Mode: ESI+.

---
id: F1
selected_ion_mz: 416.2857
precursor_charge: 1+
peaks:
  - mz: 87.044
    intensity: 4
    label: "C4H7O2+"
  - mz: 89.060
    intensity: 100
    label: "C4H9O2+"
  - mz: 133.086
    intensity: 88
    label: "C6H13O3+"
  - mz: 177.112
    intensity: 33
    label: "C8H17O4+"
  - mz: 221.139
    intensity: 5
    label: "C10H21O5+"
  - mz: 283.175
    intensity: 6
    label: "C12H27O7+"
  - mz: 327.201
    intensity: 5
    label: "C14H31O8+"
  - mz: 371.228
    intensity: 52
    label: "C16H35O9+"
  - mz: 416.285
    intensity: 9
    label: "C18H42NO9+ (precursor)"
Result: Likely formula C18H38O9 ([M+NH4]+, ion C18H42NO9+). Class: Organooxygen compounds. Estimated probability 0.84. RT = 3.6 min.
Chance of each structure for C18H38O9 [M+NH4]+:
- 41% 3,6,9,12,15,18,21,24-octaoxahexacosan-1-ol, CCOCCOCCOCCOCCOCCOCCOCCOCCO
- 59% none of these

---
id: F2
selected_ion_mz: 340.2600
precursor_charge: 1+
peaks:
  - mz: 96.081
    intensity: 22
    label: "C6H10N+"
  - mz: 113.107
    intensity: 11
    label: "C6H13N2+"
  - mz: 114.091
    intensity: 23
    label: "C6H12NO+"
  - mz: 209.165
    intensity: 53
    label: "C12H21N2O+"
  - mz: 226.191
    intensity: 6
    label: "C12H24N3O+"
  - mz: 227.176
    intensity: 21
    label: "C12H23N2O2+"
  - mz: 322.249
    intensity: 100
    label: "C18H32N3O2+"
  - mz: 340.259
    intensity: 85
    label: "C18H34N3O3+ (precursor)"
Result: [M+H]+ of C18H33N3O3, probably O=C1CCCCCNC(=O)CCCCCNC(=O)CCCCCN1. Class: Lactams. Estimated probability 0.75. RT = 3.7 min.
Chance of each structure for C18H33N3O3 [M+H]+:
- 75% O=C1CCCCCNC(=O)CCCCCNC(=O)CCCCCN1
- 25% none of these

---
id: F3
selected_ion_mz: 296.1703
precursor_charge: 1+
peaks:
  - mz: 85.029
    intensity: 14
    label: "C4H5O2+"
  - mz: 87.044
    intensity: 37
    label: "C4H7O2+"
  - mz: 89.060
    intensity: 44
    label: "C4H9O2+"
  - mz: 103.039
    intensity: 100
    label: "C4H7O3+"
  - mz: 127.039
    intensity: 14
    label: "C6H7O3+"
  - mz: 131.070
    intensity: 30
    label: "C6H11O3+"
  - mz: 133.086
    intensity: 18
    label: "C6H13O3+"
  - mz: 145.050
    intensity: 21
    label: "C6H9O4+"
  - mz: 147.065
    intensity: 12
    label: "C6H11O4+"
  - mz: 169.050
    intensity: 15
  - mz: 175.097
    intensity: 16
    label: "C8H15O4+"
  - mz: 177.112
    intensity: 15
    label: "C8H17O4+"
  - mz: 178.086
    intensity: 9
    label: "C10H12NO2+"
  - mz: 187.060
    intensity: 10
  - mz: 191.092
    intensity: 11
    label: "C8H15O5+"
  - mz: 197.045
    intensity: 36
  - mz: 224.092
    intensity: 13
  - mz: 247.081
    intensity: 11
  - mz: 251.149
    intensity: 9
    label: "C11H23O6+"
  - mz: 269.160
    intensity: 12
    label: "C11H25O7+"
  - mz: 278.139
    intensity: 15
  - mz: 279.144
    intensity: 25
    label: "C12H23O7+"
Result: Best ion formula, uncertain: C12H26NO7+. Estimated probability 0.52. RT = 3.6 min.
Chance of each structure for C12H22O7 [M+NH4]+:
- 10% 1,4,7,10,13,16-hexaoxacyclooctadecan-2-one, O=C1COCCOCCOCCOCCOCCO1
- 90% none of these

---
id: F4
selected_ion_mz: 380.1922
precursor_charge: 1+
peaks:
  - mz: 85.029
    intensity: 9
    label: "C4H5O2+"
  - mz: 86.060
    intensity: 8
    label: "C4H8NO+"
  - mz: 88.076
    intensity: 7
    label: "C4H10NO+"
  - mz: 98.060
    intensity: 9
    label: "C5H8NO+"
  - mz: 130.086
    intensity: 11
    label: "C6H12NO2+"
  - mz: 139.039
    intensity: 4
    label: "C7H7O3+"
  - mz: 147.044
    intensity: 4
    label: "C9H7O2+"
  - mz: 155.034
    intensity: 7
    label: "C7H7O4+"
  - mz: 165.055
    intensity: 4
    label: "C9H9O3+"
  - mz: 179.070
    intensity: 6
    label: "C10H11O3+"
  - mz: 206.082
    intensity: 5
    label: "C11H12NO3+"
  - mz: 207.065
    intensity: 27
    label: "C11H11O4+"
  - mz: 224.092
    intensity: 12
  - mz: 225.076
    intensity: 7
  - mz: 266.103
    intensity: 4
    label: "C13H16NO5+"
  - mz: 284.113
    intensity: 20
    label: "C13H18NO6+"
  - mz: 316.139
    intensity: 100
    label: "C14H22NO7+"
  - mz: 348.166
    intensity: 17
    label: "C15H26NO8+"
Result: Likely formula C16H29NO9 ([M+H]+, ion C16H30NO9+). Estimated probability 0.87. RT = 3.6 min

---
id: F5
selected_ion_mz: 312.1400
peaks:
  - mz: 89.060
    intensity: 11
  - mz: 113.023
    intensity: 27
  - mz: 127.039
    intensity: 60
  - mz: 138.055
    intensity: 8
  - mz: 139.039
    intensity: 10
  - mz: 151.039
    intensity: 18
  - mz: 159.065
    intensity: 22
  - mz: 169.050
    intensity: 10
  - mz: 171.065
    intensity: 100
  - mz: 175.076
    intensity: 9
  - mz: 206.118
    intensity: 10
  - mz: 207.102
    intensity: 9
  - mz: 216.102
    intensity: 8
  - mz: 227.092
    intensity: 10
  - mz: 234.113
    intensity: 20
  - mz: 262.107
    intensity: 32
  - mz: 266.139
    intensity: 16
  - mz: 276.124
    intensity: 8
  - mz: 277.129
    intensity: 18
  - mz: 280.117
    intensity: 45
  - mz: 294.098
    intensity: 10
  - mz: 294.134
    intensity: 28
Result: By mass alone: 171.065 C8H11O4+, 127.039 C6H7O3+, 113.023 C5H5O3+, 89.060 C4H9O2+. RT = 3.5 min

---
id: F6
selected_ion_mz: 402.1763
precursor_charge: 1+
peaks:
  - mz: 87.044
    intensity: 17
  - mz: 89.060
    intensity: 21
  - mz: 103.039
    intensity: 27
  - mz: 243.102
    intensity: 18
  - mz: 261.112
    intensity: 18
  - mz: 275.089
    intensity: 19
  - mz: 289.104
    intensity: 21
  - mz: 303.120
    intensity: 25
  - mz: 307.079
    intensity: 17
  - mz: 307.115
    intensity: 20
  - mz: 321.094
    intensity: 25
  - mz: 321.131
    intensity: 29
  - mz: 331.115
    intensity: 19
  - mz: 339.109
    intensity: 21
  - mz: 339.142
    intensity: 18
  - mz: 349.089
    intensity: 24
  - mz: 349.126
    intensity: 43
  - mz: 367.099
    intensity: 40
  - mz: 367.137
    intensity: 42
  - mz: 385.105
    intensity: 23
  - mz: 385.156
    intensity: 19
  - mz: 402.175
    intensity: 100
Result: Ion formula C18H28NO9+; adduct and structure open. A better scan would help confirm this. RT = 3.6 min

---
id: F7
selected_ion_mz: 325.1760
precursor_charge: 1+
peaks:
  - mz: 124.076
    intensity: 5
    label: "C7H10NO+"
  - mz: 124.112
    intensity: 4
    label: "C8H14N+"
  - mz: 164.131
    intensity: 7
    label: "C10H16N2+•"
  - mz: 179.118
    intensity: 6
    label: "C10H15N2O+"
  - mz: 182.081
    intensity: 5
    label: "C9H12NO3+"
  - mz: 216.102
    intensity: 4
    label: "C13H14NO2+"
  - mz: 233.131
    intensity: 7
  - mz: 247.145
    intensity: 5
    label: "C14H19N2O2+"
  - mz: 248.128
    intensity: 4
    label: "C14H18NO3+"
  - mz: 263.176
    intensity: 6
    label: "C15H23N2O2+"
  - mz: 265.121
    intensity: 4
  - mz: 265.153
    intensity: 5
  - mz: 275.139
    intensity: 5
    label: "C15H19N2O3+"
  - mz: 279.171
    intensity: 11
    label: "C15H23N2O3+"
  - mz: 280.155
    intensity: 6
    label: "C15H22NO4+"
  - mz: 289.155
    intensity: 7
    label: "C16H21N2O3+"
  - mz: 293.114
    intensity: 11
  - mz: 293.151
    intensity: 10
    label: "C15H21N2O4+"
  - mz: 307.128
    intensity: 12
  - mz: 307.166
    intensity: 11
    label: "C16H23N2O4+"
  - mz: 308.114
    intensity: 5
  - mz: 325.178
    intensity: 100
    label: "C16H25N2O5+ (precursor)"
Result: Best ion formula, uncertain: C16H25N2O5+. A better scan would help confirm this. Estimated probability 0.89. RT = 3.6 min

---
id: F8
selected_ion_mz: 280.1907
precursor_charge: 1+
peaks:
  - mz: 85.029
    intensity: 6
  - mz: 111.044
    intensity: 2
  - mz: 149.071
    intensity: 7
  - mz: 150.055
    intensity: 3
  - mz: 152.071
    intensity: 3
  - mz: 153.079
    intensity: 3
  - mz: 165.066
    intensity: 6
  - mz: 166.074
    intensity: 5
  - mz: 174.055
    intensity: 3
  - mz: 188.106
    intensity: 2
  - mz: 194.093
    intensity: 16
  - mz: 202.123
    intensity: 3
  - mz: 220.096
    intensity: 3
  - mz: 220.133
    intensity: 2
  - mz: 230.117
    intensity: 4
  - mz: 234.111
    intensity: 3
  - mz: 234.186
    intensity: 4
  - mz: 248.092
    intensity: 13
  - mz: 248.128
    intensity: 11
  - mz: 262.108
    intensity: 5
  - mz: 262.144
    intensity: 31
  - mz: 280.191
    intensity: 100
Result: Ion formula C16H26NO3+; adduct and structure open. A better scan would help confirm this. RT = 3.7 min

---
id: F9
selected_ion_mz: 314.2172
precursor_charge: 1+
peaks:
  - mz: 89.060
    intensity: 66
    label: "C4H9O2+"
  - mz: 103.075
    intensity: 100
    label: "C5H11O2+"
  - mz: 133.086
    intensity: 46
    label: "C6H13O3+"
  - mz: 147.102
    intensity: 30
    label: "C7H15O3+"
  - mz: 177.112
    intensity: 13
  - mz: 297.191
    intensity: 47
    label: "C13H29O7+"
Result: [M+NH4]+ of C13H28O7, probably hexaethylene glycol monomethyl ether, COCCOCCOCCOCCOCCOCCO. Class: Organooxygen compounds. Estimated probability 0.80. RT = 3.7 min.
Chance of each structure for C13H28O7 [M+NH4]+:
- 80% hexaethylene glycol monomethyl ether, COCCOCCOCCOCCOCCOCCO
- 20% none of these

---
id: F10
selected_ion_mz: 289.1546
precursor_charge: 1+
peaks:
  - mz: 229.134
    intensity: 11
    label: "C14H17N2O+"
  - mz: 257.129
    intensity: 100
    label: "C15H17N2O2+"
  - mz: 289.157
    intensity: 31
    label: "C16H21N2O3+ (precursor)"
Result: [M+H]+ of C16H20N2O3; best candidate, uncertain: COC(=O)c1ccc(C)cc1C1=NC(C)(C(C)C)C(=O)N1. Estimated probability 0.62. RT = 3.7 min.
Chance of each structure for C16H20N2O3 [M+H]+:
- 62% COC(=O)c1ccc(C)cc1C1=NC(C)(C(C)C)C(=O)N1
- 16% Imazamethabenz methyl (meta), COC(=O)c1cc(C)ccc1C1=NC(C)(C(C)C)C(=O)N1
- 6% Rollipyrrole, C=CC1=C(C)C(=O)NC1(C=C1NC(=O)C(CC)=C1C)OC
- 4% CCC1=C(C)C(=O)NC1=Cc1[nH]c(C)c(C(=O)OC)c1C
- 12% none of these

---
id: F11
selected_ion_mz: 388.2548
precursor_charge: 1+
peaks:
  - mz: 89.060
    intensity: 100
    label: "C4H9O2+"
  - mz: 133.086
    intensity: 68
    label: "C6H13O3+"
  - mz: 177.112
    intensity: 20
    label: "C8H17O4+"
  - mz: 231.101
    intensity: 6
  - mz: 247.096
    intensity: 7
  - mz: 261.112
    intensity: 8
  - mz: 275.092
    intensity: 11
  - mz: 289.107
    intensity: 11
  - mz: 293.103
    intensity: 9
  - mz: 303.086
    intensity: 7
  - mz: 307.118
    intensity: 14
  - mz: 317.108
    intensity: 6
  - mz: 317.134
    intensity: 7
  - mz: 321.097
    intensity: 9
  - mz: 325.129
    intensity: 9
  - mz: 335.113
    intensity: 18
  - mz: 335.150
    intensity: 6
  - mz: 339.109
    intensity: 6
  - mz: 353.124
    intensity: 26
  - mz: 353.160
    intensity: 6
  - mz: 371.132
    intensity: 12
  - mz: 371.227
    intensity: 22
    label: "C16H35O9+"
Result: [M+NH4]+ of C16H34O9; best candidate, uncertain: Octaethylene glycol, OCCOCCOCCOCCOCCOCCOCCOCCO. Class: Organooxygen compounds. Estimated probability 0.59. RT = 3.7 min.
Chance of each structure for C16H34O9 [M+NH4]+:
- 59% Octaethylene glycol, OCCOCCOCCOCCOCCOCCOCCOCCO
- 41% none of these

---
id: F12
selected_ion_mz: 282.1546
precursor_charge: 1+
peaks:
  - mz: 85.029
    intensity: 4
    label: "C4H5O2+"
  - mz: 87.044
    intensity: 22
    label: "C4H7O2+"
  - mz: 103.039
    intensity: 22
    label: "C4H7O3+"
  - mz: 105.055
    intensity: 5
    label: "C4H9O3+"
  - mz: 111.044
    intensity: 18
    label: "C6H7O2+"
  - mz: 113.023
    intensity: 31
    label: "C5H5O3+"
  - mz: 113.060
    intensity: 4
    label: "C6H9O2+"
  - mz: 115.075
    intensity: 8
    label: "C6H11O2+"
  - mz: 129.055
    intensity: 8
    label: "C6H9O3+"
  - mz: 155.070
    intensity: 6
    label: "C8H11O3+"
  - mz: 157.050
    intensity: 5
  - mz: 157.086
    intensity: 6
    label: "C8H13O3+"
  - mz: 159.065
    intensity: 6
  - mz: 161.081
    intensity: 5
    label: "C7H13O4+"
  - mz: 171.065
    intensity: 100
    label: "C8H11O4+"
  - mz: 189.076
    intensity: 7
    label: "C8H13O5+"
  - mz: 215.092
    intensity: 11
    label: "C10H15O5+"
  - mz: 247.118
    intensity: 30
    label: "C11H19O6+"
  - mz: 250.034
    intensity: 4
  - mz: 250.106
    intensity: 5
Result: Likely formula C11H20O7 ([M+NH4]+, ion C11H24NO7+). Estimated probability 0.85. RT = 3.6 min

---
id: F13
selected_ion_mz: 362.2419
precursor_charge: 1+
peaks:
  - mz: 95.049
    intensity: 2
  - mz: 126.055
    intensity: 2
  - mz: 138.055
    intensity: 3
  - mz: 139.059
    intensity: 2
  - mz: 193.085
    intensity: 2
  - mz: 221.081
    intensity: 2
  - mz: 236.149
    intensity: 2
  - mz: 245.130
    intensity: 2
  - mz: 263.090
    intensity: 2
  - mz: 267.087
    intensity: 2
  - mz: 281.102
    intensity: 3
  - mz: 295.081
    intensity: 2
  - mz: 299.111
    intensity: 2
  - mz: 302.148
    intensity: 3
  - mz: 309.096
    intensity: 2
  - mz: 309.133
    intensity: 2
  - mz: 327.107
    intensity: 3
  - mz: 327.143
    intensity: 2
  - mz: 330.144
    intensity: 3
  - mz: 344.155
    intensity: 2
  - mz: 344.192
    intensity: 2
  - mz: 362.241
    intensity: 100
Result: Ion formula C18H33N3NaO3+; adduct and structure open. This ion alone may not settle the call. RT = 3.7 min

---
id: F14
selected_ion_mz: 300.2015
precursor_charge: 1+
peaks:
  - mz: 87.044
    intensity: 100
    label: "C4H7O2+"
  - mz: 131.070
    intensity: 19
    label: "C6H11O3+"
  - mz: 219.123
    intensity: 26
    label: "C10H19O5+"
  - mz: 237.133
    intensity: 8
    label: "C10H21O6+"
Result: [M+NH4]+ of C12H26O7; best candidate, uncertain: Hexaethylene glycol, OCCOCCOCCOCCOCCOCCO. Estimated probability 0.61. RT = 3.7 min.
Chance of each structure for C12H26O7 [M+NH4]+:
- 61% Hexaethylene glycol, OCCOCCOCCOCCOCCOCCO
- 39% none of these

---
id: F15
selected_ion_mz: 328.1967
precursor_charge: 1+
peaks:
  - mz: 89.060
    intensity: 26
    label: "C4H9O2+"
  - mz: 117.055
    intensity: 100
    label: "C5H9O3+"
  - mz: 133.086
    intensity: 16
    label: "C6H13O3+"
  - mz: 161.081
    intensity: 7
    label: "C7H13O4+"
  - mz: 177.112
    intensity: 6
    label: "C8H17O4+"
  - mz: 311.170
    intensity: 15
    label: "C13H27O8+"
Result: [M+NH4]+ of C13H26O8, probably COC(=O)COCCOCCOCCOCCOCCO. Class: Carboxylic acids and derivatives. Estimated probability 0.73. RT = 3.8 min.
Chance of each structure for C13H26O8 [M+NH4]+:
- 73% COC(=O)COCCOCCOCCOCCOCCO
- 27% none of these

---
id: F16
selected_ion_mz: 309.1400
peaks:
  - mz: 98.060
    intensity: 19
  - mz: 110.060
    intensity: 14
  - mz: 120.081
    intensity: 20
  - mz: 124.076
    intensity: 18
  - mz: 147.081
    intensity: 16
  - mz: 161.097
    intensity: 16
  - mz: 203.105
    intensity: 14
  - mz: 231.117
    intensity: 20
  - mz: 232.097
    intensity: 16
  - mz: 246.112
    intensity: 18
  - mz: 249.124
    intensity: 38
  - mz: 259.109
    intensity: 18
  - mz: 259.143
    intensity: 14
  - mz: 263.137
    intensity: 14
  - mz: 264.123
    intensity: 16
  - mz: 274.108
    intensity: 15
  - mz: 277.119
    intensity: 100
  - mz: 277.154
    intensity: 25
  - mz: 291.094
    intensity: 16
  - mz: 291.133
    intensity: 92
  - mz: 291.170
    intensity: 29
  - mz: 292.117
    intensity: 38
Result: By mass alone: 120.081 C8H10N+, 110.060 C6H8NO+, 98.060 C5H8NO+. Often a marker: 120.081 (phenylalanine immonium); isomers are possible. RT = 3.5 min

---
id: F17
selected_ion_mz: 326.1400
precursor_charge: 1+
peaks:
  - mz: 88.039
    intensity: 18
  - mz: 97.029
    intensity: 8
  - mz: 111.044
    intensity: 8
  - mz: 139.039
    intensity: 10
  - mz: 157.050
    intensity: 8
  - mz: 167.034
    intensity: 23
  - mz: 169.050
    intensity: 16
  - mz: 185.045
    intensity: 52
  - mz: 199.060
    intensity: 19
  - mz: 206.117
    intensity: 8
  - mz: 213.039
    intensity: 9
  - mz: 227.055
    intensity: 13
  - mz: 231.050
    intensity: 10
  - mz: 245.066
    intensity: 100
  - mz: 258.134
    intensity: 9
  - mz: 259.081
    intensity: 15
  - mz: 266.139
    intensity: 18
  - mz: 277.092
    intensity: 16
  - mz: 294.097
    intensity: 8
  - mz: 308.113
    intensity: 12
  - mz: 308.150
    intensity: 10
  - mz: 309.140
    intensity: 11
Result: By mass alone: 169.050 C8H9O4+, 139.039 C7H7O3+, 111.044 C6H7O2+, 97.029 C5H5O2+, 88.039 C3H6NO2+. RT = 3.6 min

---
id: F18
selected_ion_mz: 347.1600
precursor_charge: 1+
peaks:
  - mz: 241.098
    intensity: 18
    label: "C14H13N2O2+"
  - mz: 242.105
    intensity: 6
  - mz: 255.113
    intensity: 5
    label: "C15H15N2O2+"
  - mz: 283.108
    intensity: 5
    label: "C16H15N2O3+"
  - mz: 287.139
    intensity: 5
    label: "C16H19N2O3+"
  - mz: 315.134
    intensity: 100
    label: "C17H19N2O4+"
  - mz: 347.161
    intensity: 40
    label: "C18H23N2O5+ (precursor)"
Result: Tentatively COc1cc(-c2nc3c(n2O)C(=O)CC(C)(C)C3)cc(OC)c1OC or a related isomer (C18H22N2O5, [M+H]+). Estimated probability 0.52. RT = 3.7 min

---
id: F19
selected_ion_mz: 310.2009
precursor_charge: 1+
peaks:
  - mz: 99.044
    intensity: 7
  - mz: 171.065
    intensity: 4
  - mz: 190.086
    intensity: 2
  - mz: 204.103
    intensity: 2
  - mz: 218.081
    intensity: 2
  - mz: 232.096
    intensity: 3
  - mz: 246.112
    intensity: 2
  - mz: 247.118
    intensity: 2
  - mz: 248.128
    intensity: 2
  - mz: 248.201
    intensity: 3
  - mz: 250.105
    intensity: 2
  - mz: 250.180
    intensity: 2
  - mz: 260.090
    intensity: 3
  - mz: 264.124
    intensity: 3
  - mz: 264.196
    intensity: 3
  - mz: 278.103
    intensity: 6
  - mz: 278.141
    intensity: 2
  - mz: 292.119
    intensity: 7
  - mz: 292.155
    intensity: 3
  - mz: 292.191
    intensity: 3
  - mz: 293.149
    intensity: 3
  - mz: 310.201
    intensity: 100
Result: Best ion formula, uncertain: C17H28NO4+. This ion alone may not settle the call. RT = 3.5 min

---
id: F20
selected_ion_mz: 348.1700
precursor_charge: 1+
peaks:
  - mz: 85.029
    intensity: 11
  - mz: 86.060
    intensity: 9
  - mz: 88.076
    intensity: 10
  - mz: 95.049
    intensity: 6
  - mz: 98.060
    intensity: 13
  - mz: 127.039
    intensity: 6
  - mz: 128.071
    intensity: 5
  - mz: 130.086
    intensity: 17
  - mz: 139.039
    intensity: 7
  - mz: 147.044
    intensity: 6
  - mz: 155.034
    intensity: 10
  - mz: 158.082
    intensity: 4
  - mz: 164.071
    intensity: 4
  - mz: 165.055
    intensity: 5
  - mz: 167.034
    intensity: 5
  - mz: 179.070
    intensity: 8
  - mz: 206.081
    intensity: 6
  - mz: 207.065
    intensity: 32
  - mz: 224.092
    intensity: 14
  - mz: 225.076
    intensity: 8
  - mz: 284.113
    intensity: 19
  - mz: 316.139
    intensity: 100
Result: Likely calcium adduct ion: CaC14H30NO6+. Estimated probability 0.50. RT = 3.6 min

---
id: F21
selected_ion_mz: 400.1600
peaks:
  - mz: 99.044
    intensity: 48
    label: "C5H7O2+"
  - mz: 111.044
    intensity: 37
    label: "C6H7O2+"
  - mz: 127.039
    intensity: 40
    label: "C6H7O3+"
  - mz: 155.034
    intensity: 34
    label: "C7H7O4+"
  - mz: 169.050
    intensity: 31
    label: "C8H9O4+"
  - mz: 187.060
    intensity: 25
    label: "C8H11O5+"
  - mz: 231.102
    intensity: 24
    label: "C14H15O3+"
  - mz: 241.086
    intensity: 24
    label: "C15H13O3+"
  - mz: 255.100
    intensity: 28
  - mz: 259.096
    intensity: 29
    label: "C15H15O4+"
  - mz: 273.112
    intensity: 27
    label: "C16H17O4+"
  - mz: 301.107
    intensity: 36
    label: "C17H17O5+"
  - mz: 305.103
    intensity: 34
    label: "C16H17O6+"
  - mz: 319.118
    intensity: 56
    label: "C17H19O6+"
  - mz: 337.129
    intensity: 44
    label: "C17H21O7+"
  - mz: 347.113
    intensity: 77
    label: "C18H19O7+"
  - mz: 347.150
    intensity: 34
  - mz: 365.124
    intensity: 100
    label: "C18H21O8+"
  - mz: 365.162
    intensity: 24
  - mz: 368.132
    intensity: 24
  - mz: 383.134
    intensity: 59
    label: "C18H23O9+"
  - mz: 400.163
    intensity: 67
    label: "C18H26NO9+ (precursor)"
Result: Best ion formula, uncertain: C18H26NO9+. A better scan would help confirm this. Estimated probability 0.68. RT = 3.6 min

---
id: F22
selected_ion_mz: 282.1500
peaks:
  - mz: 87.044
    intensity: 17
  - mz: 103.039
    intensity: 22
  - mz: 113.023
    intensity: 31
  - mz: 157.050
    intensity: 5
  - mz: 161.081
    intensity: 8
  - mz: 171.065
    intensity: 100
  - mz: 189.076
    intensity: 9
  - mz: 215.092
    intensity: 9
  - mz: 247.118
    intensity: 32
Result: By mass alone: 161.081 C7H13O4+, 103.039 C4H7O3+, 87.044 C4H7O2+. RT = 3.5 min

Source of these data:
Source given for the study: environmental samples
Instrument: Q Exactive
Study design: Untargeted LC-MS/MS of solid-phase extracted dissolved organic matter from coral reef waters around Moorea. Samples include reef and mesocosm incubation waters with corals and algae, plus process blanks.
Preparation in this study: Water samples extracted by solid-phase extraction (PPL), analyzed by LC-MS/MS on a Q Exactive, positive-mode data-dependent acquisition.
Extract: solid-phase extraction (PPL)
Material: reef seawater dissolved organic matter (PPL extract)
Setting: coral reef, Moorea
Project: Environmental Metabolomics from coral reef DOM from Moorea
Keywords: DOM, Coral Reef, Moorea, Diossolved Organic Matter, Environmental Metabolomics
